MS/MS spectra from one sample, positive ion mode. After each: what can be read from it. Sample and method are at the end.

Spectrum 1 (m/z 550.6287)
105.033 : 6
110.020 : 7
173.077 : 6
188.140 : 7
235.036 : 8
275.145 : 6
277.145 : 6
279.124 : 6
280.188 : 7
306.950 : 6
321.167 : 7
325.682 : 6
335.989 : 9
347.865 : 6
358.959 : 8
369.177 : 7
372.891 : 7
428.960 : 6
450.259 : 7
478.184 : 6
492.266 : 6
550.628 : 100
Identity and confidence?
Tentative composition C38H80N+. RT 5.7 min.

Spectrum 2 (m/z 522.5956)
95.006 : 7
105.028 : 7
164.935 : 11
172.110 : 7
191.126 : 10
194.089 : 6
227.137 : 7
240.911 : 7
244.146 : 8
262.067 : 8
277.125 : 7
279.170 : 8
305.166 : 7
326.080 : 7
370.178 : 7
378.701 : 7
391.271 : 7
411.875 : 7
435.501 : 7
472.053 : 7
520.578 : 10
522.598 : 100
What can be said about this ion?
Tentative composition C36H76N+. RT 6.0 min.

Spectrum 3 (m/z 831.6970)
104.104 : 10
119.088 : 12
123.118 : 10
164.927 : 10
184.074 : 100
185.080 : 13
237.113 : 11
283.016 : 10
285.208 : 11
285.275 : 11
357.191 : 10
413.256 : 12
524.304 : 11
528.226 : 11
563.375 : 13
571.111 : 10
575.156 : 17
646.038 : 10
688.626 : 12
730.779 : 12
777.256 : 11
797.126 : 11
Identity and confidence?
Tentatively the lipid SM 42:0;O4 (C47H97N2O8P, [M+H-H2O]+). RT 6.7 min.

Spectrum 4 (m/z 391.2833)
114.105 : 10
133.101 : 12 C10H13+
149.024 : 100 C8H5O3+
150.030 : 12 C8H6O3+•
151.078 : 10
182.085 : 10
189.052 : 13
192.889 : 13
200.064 : 12
211.083 : 13
219.139 : 11 C14H19O2+
237.097 : 15
240.193 : 11
275.147 : 10
283.037 : 10
291.136 : 10
345.251 : 10
346.250 : 11 C22H34O3+•
347.224 : 12
376.141 : 11
377.134 : 32
378.145 : 10
Annotation?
C24H39O4+; most likely C24H38O4 as [M+H]+. No structure assigned. Class: Benzene and substituted derivatives. (p = 0.73). RT 7.3 min.

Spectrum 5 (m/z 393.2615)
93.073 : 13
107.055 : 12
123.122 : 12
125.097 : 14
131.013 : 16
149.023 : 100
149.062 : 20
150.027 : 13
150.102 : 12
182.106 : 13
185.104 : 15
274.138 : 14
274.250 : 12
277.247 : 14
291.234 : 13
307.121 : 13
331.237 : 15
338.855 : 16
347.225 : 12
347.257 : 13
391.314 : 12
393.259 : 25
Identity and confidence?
Precursor loses CH2O2 to 347.257. Fragments with one fitting formula: 125.097 C8H13O+. RT 7.8 min.

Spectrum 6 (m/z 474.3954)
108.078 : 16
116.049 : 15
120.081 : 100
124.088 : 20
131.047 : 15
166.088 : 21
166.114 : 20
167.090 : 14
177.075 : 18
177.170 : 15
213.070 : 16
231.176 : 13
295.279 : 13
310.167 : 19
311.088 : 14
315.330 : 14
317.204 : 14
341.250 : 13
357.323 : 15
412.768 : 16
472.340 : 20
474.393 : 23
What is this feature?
Tentative composition C30H52NO3+. RT 10.7 min.

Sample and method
Organism or sample type: Pseudomonas aeruginosa
Mass spectrometer: maXis
Strain: PACF08
Treatment: no bicarbonate (control)
Dataset: Bicarbonate and Pseudomonas 3D
